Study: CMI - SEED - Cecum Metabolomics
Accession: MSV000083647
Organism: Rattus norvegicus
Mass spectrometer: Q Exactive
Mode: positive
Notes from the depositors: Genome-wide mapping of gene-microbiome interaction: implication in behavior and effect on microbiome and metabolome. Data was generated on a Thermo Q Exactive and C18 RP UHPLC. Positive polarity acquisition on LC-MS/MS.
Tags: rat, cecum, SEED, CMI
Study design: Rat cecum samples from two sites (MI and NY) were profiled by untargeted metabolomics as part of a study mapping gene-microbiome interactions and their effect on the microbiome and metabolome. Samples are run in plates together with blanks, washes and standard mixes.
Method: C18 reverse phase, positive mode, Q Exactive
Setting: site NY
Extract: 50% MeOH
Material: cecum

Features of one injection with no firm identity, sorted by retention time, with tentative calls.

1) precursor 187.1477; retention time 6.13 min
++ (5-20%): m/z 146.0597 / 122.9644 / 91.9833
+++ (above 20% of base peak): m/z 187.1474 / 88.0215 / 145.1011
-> Ion formula probably C14H19+.

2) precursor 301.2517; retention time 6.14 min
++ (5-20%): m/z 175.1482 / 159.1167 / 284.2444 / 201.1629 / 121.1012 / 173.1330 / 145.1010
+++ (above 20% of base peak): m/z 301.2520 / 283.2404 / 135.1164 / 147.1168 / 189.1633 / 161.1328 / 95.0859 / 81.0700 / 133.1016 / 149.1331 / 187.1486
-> Composition C21H33O+; not identified further. Class: Steroids and steroid derivatives.
Peak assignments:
301.2520 = C21H33O+ (precursor)
201.1629 = C15H21+
189.1633 = C14H21+
187.1486 = C14H19+
175.1482 = C13H19+
173.1330 = C13H17+
161.1328 = C12H17+
159.1167 = C12H15+
149.1331 = C11H17+
147.1168 = C11H15+
145.1010 = C11H13+
135.1164 = C10H15+
133.1016 = C10H13+
121.1012 = C9H13+
95.0859 = C7H11+
81.0700 = C6H9+

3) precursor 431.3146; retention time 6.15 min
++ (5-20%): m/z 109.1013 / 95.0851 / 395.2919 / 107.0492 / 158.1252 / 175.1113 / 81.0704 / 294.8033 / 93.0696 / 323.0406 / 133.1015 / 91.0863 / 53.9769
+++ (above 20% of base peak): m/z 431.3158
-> Ion formula probably C27H43O4+.
Peak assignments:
431.3158 = C27H43O4+ (precursor)
175.1113 = C12H15O+
133.1015 = C10H13+
109.1013 = C8H13+
107.0492 = C7H7O+
95.0851 = C7H11+
93.0696 = C7H9+
81.0704 = C6H9+

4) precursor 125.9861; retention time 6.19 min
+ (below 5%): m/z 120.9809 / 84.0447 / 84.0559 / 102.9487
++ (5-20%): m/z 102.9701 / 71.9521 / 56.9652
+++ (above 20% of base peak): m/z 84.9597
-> Reads as calcium adduct ion (CaC3H4NO2+).

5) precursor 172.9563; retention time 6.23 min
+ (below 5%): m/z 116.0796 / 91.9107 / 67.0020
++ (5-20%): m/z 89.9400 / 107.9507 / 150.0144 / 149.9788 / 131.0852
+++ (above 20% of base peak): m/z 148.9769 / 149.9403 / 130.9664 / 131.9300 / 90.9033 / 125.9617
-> Reads as inorganic or metal-containing ion.

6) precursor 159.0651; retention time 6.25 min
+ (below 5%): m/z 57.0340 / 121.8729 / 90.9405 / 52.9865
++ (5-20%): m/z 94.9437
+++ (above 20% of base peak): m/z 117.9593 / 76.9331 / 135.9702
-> Reads as inorganic or metal-containing ion.

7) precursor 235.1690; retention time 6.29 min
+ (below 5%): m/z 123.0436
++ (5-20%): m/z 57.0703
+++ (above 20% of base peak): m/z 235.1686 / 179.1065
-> Likely 3,5-Ditert-butyl-4-hydroxybenzaldehyde, CC(C)(C)c1cc(C=O)cc(C(C)(C)C)c1O (C15H22O2, [M+H]+).
Structure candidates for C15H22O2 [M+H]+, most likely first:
3,5-Ditert-butyl-4-hydroxybenzaldehyde, CC(C)(C)c1cc(C=O)cc(C(C)(C)C)c1O: 0.88
3,5-Di-tert-butylsalicylaldehyde, CC(C)(C)c1cc(C=O)c(O)c(C(C)(C)C)c1: 0.06
other: 0.06
Peak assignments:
235.1686 = C15H23O2+ (precursor)
179.1065 = C11H15O2+ (piece *c1cc(C=O)cc(C(C)(C)C)c1O)
123.0436 = C7H7O2+
57.0703 = C4H9+ (piece *C(C)(C)C)

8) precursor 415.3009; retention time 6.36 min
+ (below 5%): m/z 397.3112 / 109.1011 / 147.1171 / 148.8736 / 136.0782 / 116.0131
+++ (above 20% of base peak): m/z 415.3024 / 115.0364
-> Ion formula probably C21H44NaO6+. A better scan would help confirm this.
Peak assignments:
415.3024 = C21H44NaO6+ (precursor)
115.0364 = C3H8NaO3+
109.1011 = C8H13+

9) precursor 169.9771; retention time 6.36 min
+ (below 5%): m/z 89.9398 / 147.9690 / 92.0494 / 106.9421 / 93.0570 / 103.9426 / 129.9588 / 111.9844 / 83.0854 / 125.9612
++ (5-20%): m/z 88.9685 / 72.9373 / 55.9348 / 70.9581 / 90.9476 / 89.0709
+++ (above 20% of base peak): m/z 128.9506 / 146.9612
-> Reads as inorganic or metal-containing ion.

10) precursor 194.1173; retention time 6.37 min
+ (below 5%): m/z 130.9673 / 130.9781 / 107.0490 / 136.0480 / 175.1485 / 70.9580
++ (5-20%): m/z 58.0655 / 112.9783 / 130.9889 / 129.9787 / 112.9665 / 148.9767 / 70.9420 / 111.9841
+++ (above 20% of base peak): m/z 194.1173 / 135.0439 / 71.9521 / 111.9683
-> Ion C11H16NO2+, likely [M]+ of C11H16NO2; structure open.

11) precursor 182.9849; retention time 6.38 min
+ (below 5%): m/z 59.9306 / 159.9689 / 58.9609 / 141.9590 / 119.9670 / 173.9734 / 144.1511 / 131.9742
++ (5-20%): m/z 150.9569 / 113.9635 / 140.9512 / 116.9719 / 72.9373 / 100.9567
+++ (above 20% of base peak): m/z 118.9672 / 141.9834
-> Reads as inorganic or metal-containing ion.

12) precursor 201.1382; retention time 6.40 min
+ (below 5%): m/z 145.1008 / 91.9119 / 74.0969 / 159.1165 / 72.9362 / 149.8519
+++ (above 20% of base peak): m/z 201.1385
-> Ion C13H17N2+, likely [M+H]+ of C13H16N2; structure open.
Peak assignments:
201.1385 = C13H17N2+ (precursor)
159.1165 = C12H15+ (loss of CH2N2)
145.1008 = C11H13+ (loss of C2H4N2)
74.0969 = C4H12N+

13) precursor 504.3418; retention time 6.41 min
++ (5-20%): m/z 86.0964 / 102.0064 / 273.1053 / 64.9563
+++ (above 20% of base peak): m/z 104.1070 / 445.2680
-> A weak lead: LPC O-16:0, C24H52NO6P, [M+Na]+.
Peak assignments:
445.2680 = C21H43NaO6P+ (loss of C3H9N)
104.1070 = C5H14NO+
86.0964 = C5H12N+

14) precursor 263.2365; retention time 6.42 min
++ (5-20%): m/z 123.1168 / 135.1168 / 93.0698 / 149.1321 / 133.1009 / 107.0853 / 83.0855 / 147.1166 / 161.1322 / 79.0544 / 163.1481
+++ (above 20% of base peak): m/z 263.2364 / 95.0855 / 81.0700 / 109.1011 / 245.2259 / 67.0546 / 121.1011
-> Composition C18H31O+; not identified further. Class: Fatty Acyls.
Peak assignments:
263.2364 = C18H31O+ (precursor)
245.2259 = C18H29+ (loss of H2O)
163.1481 = C12H19+
161.1322 = C12H17+
149.1321 = C11H17+
147.1166 = C11H15+
135.1168 = C10H15+
133.1009 = C10H13+
123.1168 = C9H15+
121.1011 = C9H13+
109.1011 = C8H13+
107.0853 = C8H11+
95.0855 = C7H11+
93.0698 = C7H9+
83.0855 = C6H11+
81.0700 = C6H9+
79.0544 = C6H7+
67.0546 = C5H7+

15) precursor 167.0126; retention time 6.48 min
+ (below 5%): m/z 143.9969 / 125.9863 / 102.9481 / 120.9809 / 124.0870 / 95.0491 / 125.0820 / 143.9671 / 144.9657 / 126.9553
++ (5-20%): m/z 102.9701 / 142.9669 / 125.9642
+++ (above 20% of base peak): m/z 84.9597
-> Reads as inorganic or metal-containing ion.

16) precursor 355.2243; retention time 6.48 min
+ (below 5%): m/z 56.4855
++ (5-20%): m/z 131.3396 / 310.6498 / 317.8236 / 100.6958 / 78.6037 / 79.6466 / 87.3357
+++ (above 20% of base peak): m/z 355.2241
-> Ion formula probably C21H32NaO3+. A better scan would help confirm this.

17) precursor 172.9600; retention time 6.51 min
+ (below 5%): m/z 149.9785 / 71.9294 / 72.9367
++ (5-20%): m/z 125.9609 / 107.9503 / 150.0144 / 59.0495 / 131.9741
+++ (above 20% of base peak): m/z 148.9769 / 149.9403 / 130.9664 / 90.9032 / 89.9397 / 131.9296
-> Reads as inorganic or metal-containing ion.

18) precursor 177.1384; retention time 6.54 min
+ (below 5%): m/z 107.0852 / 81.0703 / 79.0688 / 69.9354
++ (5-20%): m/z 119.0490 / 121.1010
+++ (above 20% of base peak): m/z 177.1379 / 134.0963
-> Ion C11H17N2+, likely [M+H]+ of C11H16N2; structure open.
Structure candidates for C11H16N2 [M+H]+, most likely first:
1-(3-Methylphenyl)piperazine, Cc1cccc(N2CCNCC2)c1: 0.20
1-(4-methylphenyl)piperazine, Cc1ccc(N2CCNCC2)cc1: 0.05
Ortho-Methylphenylpiperazine, Cc1ccccc1N1CCNCC1: 0.03
1-methyl-3-phenylpiperazine, CN1CCNC(c2ccccc2)C1: 0.03
other: 0.69
Peak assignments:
177.1379 = C11H17N2+ (precursor)
134.0963 = C9H12N+ (loss of C2H5N)
121.1010 = C9H13+ (loss of C2H4N2)
107.0852 = C8H11+ (loss of C3H6N2)
81.0703 = C6H9+ (loss of C5H8N2)

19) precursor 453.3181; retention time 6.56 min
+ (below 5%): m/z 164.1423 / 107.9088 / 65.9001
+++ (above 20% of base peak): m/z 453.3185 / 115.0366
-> Ion formula probably C24H46NaO6+.
Structure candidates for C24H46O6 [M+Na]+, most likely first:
Sorbitan stearate, CCCCCCCCCCCCCCCCCC(=O)OCC(O)C1OCC(O)C1O: 0.27
other: 0.73
Peak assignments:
453.3185 = C24H46NaO6+ (precursor)
115.0366 = C3H8NaO3+

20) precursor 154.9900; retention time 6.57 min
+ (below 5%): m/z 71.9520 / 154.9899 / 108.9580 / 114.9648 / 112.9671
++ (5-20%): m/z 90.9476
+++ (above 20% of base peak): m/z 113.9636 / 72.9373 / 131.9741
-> Reads as inorganic or metal-containing ion.

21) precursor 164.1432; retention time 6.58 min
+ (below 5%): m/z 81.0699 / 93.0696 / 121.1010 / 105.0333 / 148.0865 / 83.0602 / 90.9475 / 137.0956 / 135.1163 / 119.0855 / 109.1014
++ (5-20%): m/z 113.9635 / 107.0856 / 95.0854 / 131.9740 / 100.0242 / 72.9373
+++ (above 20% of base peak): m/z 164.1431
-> Reads as inorganic or metal-containing ion. A better scan would help confirm this.

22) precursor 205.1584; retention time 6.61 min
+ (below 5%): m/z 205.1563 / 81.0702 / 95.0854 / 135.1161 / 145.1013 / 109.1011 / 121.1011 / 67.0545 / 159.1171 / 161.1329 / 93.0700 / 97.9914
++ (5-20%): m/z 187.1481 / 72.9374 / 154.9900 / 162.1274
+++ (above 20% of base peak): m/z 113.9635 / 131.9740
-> Composition C14H21O+; not identified further. Some main peaks are unassigned, so the spectrum may be mixed.

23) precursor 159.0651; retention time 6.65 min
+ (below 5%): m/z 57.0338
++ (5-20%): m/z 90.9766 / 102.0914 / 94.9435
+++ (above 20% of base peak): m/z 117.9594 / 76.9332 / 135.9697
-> Reads as inorganic or metal-containing ion.

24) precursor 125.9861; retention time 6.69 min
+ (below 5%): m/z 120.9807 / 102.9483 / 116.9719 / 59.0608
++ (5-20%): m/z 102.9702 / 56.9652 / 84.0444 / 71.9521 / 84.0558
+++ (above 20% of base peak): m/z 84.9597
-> Reads as calcium adduct ion (CaC3H4NO2+).

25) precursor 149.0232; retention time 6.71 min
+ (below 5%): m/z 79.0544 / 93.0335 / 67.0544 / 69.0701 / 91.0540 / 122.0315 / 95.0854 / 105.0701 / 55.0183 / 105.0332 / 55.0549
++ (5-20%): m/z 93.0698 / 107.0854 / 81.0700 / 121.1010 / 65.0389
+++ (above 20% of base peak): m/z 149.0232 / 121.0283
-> Composition C8H5O3+; not identified further.
